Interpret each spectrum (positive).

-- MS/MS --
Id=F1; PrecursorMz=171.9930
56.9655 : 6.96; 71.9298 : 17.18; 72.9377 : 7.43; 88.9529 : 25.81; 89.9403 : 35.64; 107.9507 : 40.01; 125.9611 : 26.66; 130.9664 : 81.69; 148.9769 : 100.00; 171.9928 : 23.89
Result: Reads as inorganic or metal-containing ion. Eluted at 4.6 min.

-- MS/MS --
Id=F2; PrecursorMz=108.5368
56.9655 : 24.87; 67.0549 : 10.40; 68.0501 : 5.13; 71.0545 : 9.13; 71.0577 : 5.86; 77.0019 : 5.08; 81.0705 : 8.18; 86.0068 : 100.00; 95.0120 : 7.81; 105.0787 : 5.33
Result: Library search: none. Formula: undetermined. Eluted at 4.6 min.

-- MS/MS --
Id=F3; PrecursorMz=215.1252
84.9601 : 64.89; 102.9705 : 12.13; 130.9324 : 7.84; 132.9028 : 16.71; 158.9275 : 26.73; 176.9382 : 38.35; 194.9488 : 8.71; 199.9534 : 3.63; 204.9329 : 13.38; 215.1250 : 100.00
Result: Reads as inorganic or metal-containing ion. Eluted at 4.6 min.

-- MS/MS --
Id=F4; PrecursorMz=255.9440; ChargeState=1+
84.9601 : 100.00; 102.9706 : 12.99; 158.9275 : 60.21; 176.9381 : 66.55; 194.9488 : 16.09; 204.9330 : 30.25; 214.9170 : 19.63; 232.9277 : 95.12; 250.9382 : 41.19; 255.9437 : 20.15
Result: Reads as inorganic or metal-containing ion. Eluted at 4.6 min.

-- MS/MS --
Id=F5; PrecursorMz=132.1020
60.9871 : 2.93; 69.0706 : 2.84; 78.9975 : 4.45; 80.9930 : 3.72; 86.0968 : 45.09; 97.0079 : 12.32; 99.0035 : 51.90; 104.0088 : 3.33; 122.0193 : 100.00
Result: Composition C6H14NO2+; not identified further. Some main peaks are unassigned, so the spectrum may be mixed. Eluted at 4.7 min.

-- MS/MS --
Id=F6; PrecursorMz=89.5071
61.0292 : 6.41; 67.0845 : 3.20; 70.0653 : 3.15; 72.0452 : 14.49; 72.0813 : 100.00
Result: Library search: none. Formula: undetermined. Eluted at 4.7 min.

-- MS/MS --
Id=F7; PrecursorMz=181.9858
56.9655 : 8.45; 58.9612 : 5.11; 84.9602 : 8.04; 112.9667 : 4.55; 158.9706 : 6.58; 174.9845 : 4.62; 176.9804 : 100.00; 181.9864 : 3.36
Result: Reads as inorganic or metal-containing ion. Eluted at 4.7 min.

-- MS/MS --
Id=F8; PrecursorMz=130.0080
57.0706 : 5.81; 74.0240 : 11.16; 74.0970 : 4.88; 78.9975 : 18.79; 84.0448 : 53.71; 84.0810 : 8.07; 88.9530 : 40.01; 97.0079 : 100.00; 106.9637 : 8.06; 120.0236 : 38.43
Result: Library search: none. Formula: undetermined. Eluted at 4.7 min.

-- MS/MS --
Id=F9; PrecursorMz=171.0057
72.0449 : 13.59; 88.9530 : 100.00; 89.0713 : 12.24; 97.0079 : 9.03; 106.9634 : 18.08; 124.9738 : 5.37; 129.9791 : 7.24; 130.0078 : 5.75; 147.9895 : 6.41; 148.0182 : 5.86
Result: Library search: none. Formula: undetermined. Eluted at 4.7 min.

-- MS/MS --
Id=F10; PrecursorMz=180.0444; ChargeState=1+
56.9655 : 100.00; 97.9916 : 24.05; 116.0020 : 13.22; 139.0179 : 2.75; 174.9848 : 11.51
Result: Reads as calcium adduct ion (CaC6H10N3O+). Eluted at 4.7 min.

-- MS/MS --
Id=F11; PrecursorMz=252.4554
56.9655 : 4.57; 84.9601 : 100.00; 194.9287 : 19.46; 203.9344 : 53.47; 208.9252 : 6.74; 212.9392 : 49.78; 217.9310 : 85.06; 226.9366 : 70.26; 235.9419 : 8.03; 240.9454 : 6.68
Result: Reads as inorganic or metal-containing ion. Eluted at 4.7 min.

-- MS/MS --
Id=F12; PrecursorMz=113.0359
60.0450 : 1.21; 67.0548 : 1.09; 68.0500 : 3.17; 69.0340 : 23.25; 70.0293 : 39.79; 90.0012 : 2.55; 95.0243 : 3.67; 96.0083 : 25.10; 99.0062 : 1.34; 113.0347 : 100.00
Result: Tentatively Uracil, O=c1cc[nH]c(=O)[nH]1 (C4H4N2O2, [M+H]+). Eluted at 4.7 min.
Peak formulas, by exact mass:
- 70.0293 = C3H4NO+
- 95.0243 = C4H3N2O+
- 96.0083 = C4H2NO2+
- 113.0347 = C4H5N2O2+ (precursor)
Ranked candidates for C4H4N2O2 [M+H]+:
- Uracil, O=c1cc[nH]c(=O)[nH]1 52%
- not listed 48%

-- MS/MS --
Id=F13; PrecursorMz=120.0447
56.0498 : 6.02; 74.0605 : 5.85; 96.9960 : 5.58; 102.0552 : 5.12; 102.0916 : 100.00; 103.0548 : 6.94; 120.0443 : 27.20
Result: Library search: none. Formula: undetermined. Fragments with one fitting formula: 56.0498 C3H6N+. Eluted at 4.7 min.

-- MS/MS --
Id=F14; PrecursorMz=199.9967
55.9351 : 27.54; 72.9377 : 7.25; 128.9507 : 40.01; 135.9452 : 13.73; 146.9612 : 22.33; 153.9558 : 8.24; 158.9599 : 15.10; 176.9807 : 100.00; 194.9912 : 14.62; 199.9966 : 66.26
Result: Reads as inorganic or metal-containing ion. Eluted at 4.7 min.

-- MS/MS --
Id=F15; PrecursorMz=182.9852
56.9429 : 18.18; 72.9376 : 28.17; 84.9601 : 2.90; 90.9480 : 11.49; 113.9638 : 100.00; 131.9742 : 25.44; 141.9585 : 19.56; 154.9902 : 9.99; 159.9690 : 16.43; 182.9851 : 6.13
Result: Reads as inorganic or metal-containing ion. Eluted at 4.8 min.

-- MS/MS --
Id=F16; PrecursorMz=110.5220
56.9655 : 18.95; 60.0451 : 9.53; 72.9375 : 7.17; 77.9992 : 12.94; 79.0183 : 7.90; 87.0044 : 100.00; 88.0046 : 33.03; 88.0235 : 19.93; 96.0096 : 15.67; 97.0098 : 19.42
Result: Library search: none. Formula: undetermined. Eluted at 4.8 min.

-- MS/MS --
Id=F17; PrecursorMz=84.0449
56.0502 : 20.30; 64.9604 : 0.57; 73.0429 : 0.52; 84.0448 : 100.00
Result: C4H6NO+; most likely C4H5NO as [M+H]+. No structure assigned. A better scan would help confirm this. Eluted at 4.8 min.
Peak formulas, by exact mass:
- 56.0502 = C3H6N+
- 84.0448 = C4H6NO+ (precursor)

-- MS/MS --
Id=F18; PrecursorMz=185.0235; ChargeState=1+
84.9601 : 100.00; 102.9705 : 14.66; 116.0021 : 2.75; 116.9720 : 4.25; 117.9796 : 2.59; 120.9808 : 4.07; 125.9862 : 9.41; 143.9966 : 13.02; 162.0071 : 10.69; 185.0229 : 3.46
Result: Reads as calcium adduct ion (CaC5H9N2O3+). Eluted at 4.8 min.

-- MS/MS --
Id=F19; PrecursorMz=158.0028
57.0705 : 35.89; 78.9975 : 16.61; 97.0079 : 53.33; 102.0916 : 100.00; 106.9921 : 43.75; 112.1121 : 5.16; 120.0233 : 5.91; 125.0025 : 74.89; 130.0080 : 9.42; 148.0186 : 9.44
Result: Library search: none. Formula: undetermined. Eluted at 4.8 min.

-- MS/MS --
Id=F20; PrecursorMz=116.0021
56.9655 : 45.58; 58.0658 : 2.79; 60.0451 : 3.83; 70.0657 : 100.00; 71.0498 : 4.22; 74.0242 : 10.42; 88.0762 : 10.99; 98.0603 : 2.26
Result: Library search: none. Formula: undetermined. Eluted at 4.8 min.

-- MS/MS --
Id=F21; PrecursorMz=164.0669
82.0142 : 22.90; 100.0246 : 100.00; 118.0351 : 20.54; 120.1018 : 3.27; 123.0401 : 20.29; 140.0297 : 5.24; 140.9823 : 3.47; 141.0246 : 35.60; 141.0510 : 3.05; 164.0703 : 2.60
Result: Reads as magnesium adduct ion (MgC6H10N3O+). Eluted at 4.8 min.

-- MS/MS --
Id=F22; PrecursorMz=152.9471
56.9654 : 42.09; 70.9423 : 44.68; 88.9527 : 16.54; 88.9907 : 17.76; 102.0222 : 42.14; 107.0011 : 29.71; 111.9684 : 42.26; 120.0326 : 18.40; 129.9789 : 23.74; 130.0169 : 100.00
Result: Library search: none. Formula: undetermined. Eluted at 4.8 min.

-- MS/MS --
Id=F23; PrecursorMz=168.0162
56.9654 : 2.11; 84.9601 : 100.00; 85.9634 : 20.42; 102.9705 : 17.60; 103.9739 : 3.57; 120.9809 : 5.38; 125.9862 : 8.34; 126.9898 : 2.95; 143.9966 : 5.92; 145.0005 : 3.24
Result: Reads as inorganic or metal-containing ion. Eluted at 4.8 min.

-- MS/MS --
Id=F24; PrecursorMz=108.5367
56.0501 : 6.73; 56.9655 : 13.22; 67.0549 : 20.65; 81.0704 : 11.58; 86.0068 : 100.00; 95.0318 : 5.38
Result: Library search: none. Formula: undetermined. Eluted at 4.8 min.

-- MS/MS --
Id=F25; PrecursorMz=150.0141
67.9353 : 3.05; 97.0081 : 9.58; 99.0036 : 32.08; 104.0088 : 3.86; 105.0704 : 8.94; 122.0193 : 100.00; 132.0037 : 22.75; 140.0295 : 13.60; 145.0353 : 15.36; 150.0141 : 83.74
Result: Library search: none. Formula: undetermined. Precursor loses H2O to 132.0037, CO to 122.0193. Eluted at 4.8 min.

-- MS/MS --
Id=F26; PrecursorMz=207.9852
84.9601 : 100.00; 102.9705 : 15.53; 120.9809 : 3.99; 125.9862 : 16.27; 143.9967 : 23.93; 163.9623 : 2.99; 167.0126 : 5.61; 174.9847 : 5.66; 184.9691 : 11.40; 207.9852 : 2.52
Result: Reads as inorganic or metal-containing ion. Eluted at 4.9 min.

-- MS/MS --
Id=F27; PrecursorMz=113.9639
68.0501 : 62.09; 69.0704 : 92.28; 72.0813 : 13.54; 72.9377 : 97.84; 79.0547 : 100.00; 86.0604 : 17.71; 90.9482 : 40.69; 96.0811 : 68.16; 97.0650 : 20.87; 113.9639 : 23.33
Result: Reads as iron adduct ion (FeC2H4NO+). Eluted at 4.9 min.

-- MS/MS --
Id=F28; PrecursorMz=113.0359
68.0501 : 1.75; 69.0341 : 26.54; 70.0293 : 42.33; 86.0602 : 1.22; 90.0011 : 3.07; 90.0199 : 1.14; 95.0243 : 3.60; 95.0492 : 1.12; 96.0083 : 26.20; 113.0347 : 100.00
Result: Tentatively Uracil, O=c1cc[nH]c(=O)[nH]1 (C4H4N2O2, [M+H]+). Eluted at 4.9 min.
Peak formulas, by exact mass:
- 70.0293 = C3H4NO+
- 95.0243 = C4H3N2O+
- 96.0083 = C4H2NO2+
- 113.0347 = C4H5N2O2+ (precursor)
Ranked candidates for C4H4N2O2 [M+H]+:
- Uracil, O=c1cc[nH]c(=O)[nH]1 52%
- not listed 48%

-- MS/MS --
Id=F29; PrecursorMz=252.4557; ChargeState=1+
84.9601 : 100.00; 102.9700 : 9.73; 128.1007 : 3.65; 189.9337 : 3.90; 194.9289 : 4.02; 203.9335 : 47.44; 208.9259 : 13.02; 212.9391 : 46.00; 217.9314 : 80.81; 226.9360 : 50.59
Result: Reads as inorganic or metal-containing ion. Eluted at 4.9 min.

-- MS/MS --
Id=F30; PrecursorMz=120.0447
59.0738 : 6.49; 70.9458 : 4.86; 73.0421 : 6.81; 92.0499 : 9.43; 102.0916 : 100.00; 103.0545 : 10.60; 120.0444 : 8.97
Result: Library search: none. Formula: undetermined. Fragments with one fitting formula: 92.0499 C6H6N+. Eluted at 4.9 min.

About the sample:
Acquired on: Q Exactive Plus
Material: backyard soil
State: MO
Setting: city: Blue Springs
Extract: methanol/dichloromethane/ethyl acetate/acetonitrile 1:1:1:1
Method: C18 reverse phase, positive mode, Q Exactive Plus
Dataset: Universtiy of Oklahoma USA soils 2019
